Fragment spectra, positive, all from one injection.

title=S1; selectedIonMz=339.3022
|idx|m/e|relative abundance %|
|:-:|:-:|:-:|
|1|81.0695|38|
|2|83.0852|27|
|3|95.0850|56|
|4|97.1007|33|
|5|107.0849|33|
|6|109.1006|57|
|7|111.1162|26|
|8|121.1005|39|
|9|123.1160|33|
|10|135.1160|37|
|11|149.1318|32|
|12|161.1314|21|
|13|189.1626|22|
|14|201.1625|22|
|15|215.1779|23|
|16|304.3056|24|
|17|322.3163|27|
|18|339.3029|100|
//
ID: Tentative composition C25H39+. The spectrum may be mixed. Observed at 457 s. CE 27.
Annotated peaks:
  m/z 81.0695 C6H9+
  m/z 83.0852 C6H11+
  m/z 95.0850 C7H11+
  m/z 97.1007 C7H13+
  m/z 107.0849 C8H11+
  m/z 109.1006 C8H13+
  m/z 111.1162 C8H15+
  m/z 121.1005 C9H13+
  m/z 123.1160 C9H15+
  m/z 135.1160 C10H15+
  m/z 149.1318 C11H17+ loss of C14H22
  m/z 161.1314 C12H17+ loss of C13H22
  m/z 189.1626 C14H21+ loss of C11H18
  m/z 201.1625 C15H21+ loss of C10H18
  m/z 215.1779 C16H23+ loss of C9H16
  m/z 339.3029 C25H39+ (precursor)
Possible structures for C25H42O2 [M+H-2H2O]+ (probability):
  CC(=CCCC(C)C1CCC2(C)CC3(O)C(C)CCC3C(C)=CCC12)CO 0.11
  CC(=CCCC(C)C1(O)CCC(C)=CCC=C(C)CCC=C(C)CC1)CO 0.04
  other 0.85

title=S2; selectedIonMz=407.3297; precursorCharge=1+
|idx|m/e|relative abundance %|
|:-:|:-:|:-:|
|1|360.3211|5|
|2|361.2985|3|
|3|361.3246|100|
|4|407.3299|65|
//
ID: Tentative composition C23H45NNaO3+. What was isolated is the M+1 isotope of that ion. Observed at 458 s. CE 27.

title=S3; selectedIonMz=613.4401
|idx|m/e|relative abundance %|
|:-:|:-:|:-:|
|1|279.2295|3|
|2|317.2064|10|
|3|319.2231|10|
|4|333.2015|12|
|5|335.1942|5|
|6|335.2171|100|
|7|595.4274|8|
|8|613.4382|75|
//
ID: C36H62NaO6+; most likely C36H62O6 as [M+Na]+. No structure assigned. Another ion of the same compound would help confirm this. Observed at 458 s. CE 27.
Annotated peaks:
  m/z 317.2064 C18H30NaO3+
  m/z 595.4274 C36H60NaO5+ loss of H2O
  m/z 613.4382 C36H62NaO6+ (precursor)

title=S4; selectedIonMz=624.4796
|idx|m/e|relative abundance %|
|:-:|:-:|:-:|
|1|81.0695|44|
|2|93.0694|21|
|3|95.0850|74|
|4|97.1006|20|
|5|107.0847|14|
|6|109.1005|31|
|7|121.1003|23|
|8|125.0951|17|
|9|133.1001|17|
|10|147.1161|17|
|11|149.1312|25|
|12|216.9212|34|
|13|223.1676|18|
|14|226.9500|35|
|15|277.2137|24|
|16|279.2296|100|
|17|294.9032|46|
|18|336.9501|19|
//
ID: Tentative composition C36H66NO7+. Observed at 458 s. CE 27.
Annotated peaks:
  m/z 81.0695 C6H9+
  m/z 93.0694 C7H9+
  m/z 95.0850 C7H11+
  m/z 97.1006 C7H13+
  m/z 107.0847 C8H11+
  m/z 109.1005 C8H13+
  m/z 121.1003 C9H13+
  m/z 125.0951 C8H13O+
  m/z 133.1001 C10H13+
  m/z 147.1161 C11H15+
  m/z 149.1312 C11H17+
  m/z 223.1676 C14H23O2+
  m/z 277.2137 C18H29O2+
  m/z 279.2296 C18H31O2+
Possible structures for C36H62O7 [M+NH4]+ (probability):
  CCCCCC1OC1CC=CCCCCCCCC(=O)OOOC(=O)CCCCCCCC=CCC1OC1CCCCC (in silico) 0.12
  other 0.88

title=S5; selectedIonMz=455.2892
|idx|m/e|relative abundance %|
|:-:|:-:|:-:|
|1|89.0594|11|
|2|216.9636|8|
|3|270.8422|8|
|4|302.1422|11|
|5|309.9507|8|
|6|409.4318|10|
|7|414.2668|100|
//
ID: Ion formula C27H44KO3+; adduct and structure open. Another ion of the same compound would help confirm this. Observed at 458 s. CE 27.

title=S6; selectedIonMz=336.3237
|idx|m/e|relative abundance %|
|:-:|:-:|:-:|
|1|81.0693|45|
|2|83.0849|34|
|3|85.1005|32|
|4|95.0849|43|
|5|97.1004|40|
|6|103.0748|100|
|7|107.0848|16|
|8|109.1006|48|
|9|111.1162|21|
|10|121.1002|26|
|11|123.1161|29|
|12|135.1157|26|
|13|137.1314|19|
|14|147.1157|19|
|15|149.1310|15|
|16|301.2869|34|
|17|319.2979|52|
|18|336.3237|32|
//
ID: Ion formula C22H42NO+; adduct and structure open. Observed at 458 s. CE 27.
Annotated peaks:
  m/z 81.0693 C6H9+
  m/z 83.0849 C6H11+
  m/z 85.1005 C6H13+
  m/z 95.0849 C7H11+
  m/z 97.1004 C7H13+
  m/z 107.0848 C8H11+
  m/z 109.1006 C8H13+
  m/z 111.1162 C8H15+
  m/z 121.1002 C9H13+
  m/z 123.1161 C9H15+
  m/z 135.1157 C10H15+
  m/z 137.1314 C10H17+ loss of C12H25NO
  m/z 147.1157 C11H15+ loss of C11H27NO
  m/z 149.1310 C11H17+ loss of C11H25NO
  m/z 301.2869 C22H37+ loss of H2O + NH3
  m/z 319.2979 C22H39O+ loss of NH3
  m/z 336.3237 C22H42NO+ (precursor)

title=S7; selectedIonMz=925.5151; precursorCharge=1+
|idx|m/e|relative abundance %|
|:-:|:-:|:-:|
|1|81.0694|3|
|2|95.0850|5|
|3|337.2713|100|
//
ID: [M+H]+ of C45H82O15P2; probably DLCL 36:4, CCCCCC=CC=CCCCCCCCCC(=O)OCC(O)COP(=O)(O)OCC(O)COP(=O)(O)OCC(O)COC(=O)CCCCCCCCC=CC=CCCCCC or a near isomer. Observed at 458 s. CE 27.
Annotated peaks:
  m/z 95.0850 C7H11+
  m/z 337.2713 C21H37O3+
Possible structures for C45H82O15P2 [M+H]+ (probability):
  DLCL 36:4, CCCCCC=CC=CCCCCCCCCC(=O)OCC(O)COP(=O)(O)OCC(O)COP(=O)(O)OCC(O)COC(=O)CCCCCCCCC=CC=CCCCCC 0.40
  other 0.60

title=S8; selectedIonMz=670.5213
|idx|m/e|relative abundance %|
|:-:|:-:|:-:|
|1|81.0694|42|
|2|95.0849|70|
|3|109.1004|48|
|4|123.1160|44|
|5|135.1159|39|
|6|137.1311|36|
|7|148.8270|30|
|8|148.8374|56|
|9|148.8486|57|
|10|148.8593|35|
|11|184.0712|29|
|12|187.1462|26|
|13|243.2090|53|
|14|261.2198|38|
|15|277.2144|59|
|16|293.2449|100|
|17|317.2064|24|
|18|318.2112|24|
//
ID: C38H72NO8+; most likely C38H68O8 as [M+NH4]+. No structure assigned. A better scan would help confirm this. Observed at 459 s. CE 27.
Annotated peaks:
  m/z 81.0694 C6H9+
  m/z 95.0849 C7H11+
  m/z 109.1004 C8H13+
  m/z 123.1160 C9H15+
  m/z 135.1159 C10H15+
  m/z 137.1311 C10H17+
  m/z 187.1462 C14H19+
  m/z 243.2090 C18H27+
  m/z 261.2198 C18H29O+
  m/z 277.2144 C18H29O2+
  m/z 293.2449 C19H33O2+

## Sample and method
Organism: Helicoverpa armigera
Instrument: Thermo Fusion Tribrid Orbitrap
Medium: artificial diet
Method: positive mode
Material: whole larvae
Treatment: artificial diet (control)
Time: early response (0.5-6 h)
Run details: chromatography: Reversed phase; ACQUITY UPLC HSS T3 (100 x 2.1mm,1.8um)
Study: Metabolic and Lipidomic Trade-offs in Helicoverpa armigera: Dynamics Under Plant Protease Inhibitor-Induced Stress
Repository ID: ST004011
